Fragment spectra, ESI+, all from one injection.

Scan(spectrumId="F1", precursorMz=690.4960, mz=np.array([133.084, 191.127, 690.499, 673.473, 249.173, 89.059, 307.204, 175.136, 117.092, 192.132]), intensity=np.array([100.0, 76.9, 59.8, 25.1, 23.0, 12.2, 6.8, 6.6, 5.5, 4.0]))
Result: The ion is C33H72NO13+. This scan alone may not settle the call. It comes off at 190 s.

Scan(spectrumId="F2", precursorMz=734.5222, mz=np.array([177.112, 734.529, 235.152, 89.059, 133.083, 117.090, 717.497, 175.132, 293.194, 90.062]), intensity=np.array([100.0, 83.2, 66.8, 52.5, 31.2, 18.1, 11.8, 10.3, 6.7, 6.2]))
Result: Mass differences fit NH3 to 717.497. Small ions: 89.059 C4H9O2+. Often a marker: 89.059 (polyethylene glycol unit); isomers are possible. It comes off at 192 s.

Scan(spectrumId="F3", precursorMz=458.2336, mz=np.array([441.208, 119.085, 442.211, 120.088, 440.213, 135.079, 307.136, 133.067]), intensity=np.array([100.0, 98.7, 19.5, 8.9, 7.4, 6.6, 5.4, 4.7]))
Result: Mass differences fit NH3 to 441.208. Small ions: 119.085 C9H11+. It comes off at 211 s.

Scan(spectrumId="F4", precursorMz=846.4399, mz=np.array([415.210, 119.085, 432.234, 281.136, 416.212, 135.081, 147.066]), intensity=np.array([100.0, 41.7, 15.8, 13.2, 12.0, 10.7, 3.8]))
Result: Small ions: 135.081 C9H11O+, 119.085 C9H11+. It comes off at 224 s.

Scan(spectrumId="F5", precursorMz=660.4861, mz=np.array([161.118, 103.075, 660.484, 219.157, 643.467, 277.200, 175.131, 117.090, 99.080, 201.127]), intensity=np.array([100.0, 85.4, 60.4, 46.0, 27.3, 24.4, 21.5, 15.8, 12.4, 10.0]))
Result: Small ions: 103.075 C5H11O2+, 99.080 C6H11O+. It comes off at 228 s.

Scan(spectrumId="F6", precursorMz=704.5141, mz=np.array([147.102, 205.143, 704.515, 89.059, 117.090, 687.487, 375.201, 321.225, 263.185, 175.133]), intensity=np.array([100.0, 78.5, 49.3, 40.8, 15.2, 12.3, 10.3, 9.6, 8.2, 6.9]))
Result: Mass differences fit NH3 to 687.487. Small ions: 89.059 C4H9O2+. Often a marker: 89.059 (polyethylene glycol unit); isomers are possible. It comes off at 236 s.

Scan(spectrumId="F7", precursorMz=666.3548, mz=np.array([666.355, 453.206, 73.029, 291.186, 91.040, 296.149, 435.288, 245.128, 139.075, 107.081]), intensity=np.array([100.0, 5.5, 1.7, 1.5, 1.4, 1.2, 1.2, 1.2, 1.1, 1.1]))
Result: Small ions: 107.081 C3H11N2O2+, 73.029 C3H5O2+. It comes off at 267 s.

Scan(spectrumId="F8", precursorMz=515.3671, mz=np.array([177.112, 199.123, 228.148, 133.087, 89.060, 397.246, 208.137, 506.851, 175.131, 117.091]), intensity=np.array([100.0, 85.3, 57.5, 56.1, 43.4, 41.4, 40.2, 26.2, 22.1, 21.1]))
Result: Small ions: 117.091 C6H13O2+, 89.060 C4H9O2+. Often a marker: 89.060 (polyethylene glycol unit); isomers are possible. It comes off at 272 s.

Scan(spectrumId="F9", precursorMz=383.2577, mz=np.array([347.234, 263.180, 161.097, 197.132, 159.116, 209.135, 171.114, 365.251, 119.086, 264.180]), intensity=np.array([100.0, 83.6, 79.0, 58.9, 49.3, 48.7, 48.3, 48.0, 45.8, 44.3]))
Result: Small ions: 159.116 C12H15+. It comes off at 318 s.

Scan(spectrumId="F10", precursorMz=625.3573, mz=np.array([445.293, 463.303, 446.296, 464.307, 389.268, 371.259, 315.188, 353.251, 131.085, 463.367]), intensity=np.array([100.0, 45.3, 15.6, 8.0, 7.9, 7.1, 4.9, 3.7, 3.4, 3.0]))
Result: Ion formula probably C33H53O11+. This ion alone may not settle the call. It comes off at 322 s.
Peak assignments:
- 389.268 C24H37O4+
- 445.293 C27H41O5+
- 463.303 C27H43O6+

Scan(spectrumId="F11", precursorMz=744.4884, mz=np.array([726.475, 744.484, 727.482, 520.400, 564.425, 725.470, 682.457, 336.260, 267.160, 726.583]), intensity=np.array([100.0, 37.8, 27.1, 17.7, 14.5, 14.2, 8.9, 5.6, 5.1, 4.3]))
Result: Mass differences fit H2O to 726.475, C6H12O6 to 564.425. It comes off at 330 s.

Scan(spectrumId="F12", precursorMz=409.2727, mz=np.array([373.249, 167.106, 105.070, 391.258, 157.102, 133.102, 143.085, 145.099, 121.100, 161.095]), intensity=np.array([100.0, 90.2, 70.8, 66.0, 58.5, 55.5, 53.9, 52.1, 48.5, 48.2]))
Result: Ion formula probably C27H37O3+. It comes off at 359 s.

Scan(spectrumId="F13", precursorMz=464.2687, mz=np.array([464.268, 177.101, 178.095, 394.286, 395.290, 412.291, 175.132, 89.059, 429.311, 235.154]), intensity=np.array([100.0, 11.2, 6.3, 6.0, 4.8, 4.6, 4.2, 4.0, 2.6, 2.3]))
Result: Small ions: 89.059 C4H9O2+. Often a marker: 89.059 (polyethylene glycol unit); isomers are possible. It comes off at 359 s.

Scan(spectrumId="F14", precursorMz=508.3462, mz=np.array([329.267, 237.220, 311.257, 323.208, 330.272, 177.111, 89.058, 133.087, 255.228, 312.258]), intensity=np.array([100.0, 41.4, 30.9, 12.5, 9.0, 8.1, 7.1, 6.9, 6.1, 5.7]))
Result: Ion formula probably C25H50NO9+. It comes off at 362 s.
Peak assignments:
- 177.111 C8H17O4+
- 237.220 C16H29O+
- 311.257 C19H35O3+
- 329.267 C19H37O4+

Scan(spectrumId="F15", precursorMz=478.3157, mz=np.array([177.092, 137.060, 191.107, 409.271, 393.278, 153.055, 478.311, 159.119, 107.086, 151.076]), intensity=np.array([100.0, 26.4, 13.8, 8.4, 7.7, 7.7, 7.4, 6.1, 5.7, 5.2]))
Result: Ion formula probably C27H44NO6+. It comes off at 373 s.
Peak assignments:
- 107.086 C8H11+
- 137.060 C8H9O2+
- 151.076 C9H11O2+
- 153.055 C8H9O3+
- 177.092 C11H13O2+
- 191.107 C12H15O2+
- 478.311 C27H44NO6+ precursor

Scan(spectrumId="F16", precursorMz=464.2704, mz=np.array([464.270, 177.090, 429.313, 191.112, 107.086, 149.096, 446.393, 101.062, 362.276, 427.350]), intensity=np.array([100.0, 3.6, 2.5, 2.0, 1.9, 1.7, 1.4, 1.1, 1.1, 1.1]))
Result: Small ions: 149.096 C10H13O+, 107.086 C8H11+. It comes off at 381 s.

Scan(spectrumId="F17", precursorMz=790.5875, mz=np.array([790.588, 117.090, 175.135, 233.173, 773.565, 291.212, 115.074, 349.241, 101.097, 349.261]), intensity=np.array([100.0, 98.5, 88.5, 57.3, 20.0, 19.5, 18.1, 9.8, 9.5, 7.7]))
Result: Ion formula probably C39H84NO14+. The call may need more than this one scan. It comes off at 395 s.
Peak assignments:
- 115.074 C6H11O2+
- 117.090 C6H13O2+
- 175.135 C12H17N+•
- 790.588 C39H84NO14+ precursor

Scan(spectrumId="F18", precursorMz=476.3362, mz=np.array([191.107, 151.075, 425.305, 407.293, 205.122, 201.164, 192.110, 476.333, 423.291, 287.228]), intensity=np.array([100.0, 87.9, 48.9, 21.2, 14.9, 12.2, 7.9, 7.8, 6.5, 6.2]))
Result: Likely formula C28H42O5 ([M+NH4]+, ion C28H46NO5+). It comes off at 404 s.
Peak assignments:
- 151.075 C9H11O2+
- 191.107 C12H15O2+
- 201.164 C15H21+
- 205.122 C13H17O2+
- 476.333 C28H46NO5+ precursor

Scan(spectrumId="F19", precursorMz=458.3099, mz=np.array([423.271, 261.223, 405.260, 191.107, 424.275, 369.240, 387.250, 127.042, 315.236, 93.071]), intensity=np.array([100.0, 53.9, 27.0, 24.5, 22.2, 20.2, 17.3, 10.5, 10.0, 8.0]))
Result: Ion formula probably C24H44NO7+. This scan alone may not settle the call. It comes off at 409 s.

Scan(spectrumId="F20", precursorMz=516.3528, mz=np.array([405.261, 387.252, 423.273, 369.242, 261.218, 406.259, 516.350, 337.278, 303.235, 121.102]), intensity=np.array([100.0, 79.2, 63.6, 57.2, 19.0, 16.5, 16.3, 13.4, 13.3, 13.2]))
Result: Ion formula probably C27H50NO8+. It comes off at 410 s.
Peak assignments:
- 369.242 C24H33O3+
- 387.252 C24H35O4+
- 405.261 C24H37O5+
- 423.273 C24H39O6+ loss of C3H11NO2
- 516.350 C27H50NO8+ precursor

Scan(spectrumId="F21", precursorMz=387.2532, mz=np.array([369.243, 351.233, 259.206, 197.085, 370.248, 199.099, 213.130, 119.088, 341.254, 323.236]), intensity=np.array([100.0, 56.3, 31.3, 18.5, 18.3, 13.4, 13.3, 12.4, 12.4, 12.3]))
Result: Ion formula probably C24H35O4+. It comes off at 424 s.

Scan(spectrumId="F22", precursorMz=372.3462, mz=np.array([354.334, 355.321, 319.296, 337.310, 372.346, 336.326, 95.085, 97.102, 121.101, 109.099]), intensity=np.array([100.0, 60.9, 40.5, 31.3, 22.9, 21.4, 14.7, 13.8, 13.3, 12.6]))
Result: Likely formula C22H45NO3 ([M+H]+, ion C22H46NO3+). It comes off at 430 s.

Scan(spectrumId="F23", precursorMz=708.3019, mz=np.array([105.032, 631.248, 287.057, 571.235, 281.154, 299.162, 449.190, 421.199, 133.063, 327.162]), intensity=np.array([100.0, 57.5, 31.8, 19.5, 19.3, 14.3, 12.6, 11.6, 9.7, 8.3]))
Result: Ion formula probably C38H46NO12+. This scan alone may not settle the call. It comes off at 451 s.

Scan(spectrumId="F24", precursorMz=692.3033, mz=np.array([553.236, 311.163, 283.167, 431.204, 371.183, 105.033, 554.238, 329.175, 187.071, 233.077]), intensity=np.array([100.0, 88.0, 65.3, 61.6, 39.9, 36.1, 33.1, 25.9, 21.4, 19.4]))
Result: Likely formula C38H42O11 ([M+NH4]+, ion C38H46NO11+). It comes off at 459 s.

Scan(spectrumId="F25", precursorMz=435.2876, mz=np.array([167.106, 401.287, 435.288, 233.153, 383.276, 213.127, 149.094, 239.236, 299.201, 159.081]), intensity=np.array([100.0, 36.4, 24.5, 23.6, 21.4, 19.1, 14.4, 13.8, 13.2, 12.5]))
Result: Ion formula probably C29H39O3+. This scan alone may not settle the call. It comes off at 466 s.
Peak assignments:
- 167.106 C10H15O2+
- 213.127 C15H17O+
- 233.153 C15H21O2+
- 239.236 C16H31O+
- 299.201 C20H27O2+
- 435.288 C29H39O3+ precursor

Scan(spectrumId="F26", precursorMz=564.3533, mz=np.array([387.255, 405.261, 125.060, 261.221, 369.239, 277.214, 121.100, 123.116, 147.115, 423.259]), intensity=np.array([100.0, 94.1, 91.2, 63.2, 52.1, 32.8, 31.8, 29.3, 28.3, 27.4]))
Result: Unassigned. It comes off at 489 s.

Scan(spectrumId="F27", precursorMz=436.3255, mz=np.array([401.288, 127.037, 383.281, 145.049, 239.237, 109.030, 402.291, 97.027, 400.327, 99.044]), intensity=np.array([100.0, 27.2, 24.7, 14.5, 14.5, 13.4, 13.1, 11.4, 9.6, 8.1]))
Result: Mass differences fit H2O + NH3 to 401.288. Small ions: 99.044 C5H7O2+. Candidate ion formulas, none certain: C22H46NO7+, score 0.23. It comes off at 495 s.

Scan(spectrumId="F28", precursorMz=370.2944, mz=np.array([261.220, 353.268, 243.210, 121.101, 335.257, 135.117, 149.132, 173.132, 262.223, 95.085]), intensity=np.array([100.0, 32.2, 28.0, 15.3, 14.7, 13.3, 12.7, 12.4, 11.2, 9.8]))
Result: Likely formula C21H36O4 ([M+NH4]+, ion C21H40NO4+). It comes off at 495 s.
Peak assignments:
- 95.085 C7H11+
- 173.132 C13H17+
- 243.210 C18H27+
- 261.220 C18H29O+
- 335.257 C21H35O3+ loss of H2O + NH3
- 353.268 C21H37O4+ loss of NH3

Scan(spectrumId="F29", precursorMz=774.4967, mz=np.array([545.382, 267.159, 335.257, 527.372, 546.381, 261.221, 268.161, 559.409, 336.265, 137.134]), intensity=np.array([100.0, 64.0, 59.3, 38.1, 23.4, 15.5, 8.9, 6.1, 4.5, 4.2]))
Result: Ion formula probably C40H72NO13+. It comes off at 496 s.

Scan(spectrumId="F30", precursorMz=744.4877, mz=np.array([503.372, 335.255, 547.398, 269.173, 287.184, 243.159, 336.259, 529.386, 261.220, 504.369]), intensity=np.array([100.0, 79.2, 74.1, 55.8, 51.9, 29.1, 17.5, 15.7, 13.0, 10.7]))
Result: Ion formula probably C37H71NNaO12+. This ion alone may not settle the call. It comes off at 498 s.
Peak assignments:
- 243.159 C13H23O4+
- 261.220 C18H29O+
- 269.173 C13H26NaO4+
- 287.184 C15H27O5+
- 335.255 C19H36NaO3+

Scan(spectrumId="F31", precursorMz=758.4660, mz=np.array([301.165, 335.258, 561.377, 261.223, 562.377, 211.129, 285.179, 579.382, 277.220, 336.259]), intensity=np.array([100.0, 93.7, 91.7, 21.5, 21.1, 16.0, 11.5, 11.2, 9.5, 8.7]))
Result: Unassigned. It comes off at 500 s.

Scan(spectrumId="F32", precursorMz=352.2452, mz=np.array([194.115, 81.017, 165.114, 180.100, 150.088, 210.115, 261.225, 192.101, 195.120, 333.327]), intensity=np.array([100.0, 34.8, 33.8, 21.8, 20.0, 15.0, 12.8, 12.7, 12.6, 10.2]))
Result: Ion formula probably C18H35NNaO4+. This ion alone may not settle the call. It comes off at 505 s.
Peak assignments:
- 81.017 CH5O4+
- 150.088 C7H13NNaO+
- 165.114 C10H15NO+•
- 180.100 C8H15NNaO2+
- 194.115 C9H17NNaO2+

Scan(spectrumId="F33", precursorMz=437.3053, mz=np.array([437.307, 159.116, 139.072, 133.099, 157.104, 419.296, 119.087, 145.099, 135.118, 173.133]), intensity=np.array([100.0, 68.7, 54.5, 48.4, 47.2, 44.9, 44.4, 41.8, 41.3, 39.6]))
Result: Unassigned. It comes off at 514 s.

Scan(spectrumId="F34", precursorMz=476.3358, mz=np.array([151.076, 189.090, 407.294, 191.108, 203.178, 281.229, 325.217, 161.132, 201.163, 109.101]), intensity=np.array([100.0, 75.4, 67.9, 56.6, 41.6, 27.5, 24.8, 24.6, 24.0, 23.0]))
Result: Ion formula probably C28H46NO5+. It comes off at 516 s.

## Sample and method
Sample origin: Euphorbia hirta
Acquired on: Maxis II q-TOF
Preparation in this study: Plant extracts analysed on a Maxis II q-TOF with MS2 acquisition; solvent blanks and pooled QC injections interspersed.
Title: Various plant parts
MassIVE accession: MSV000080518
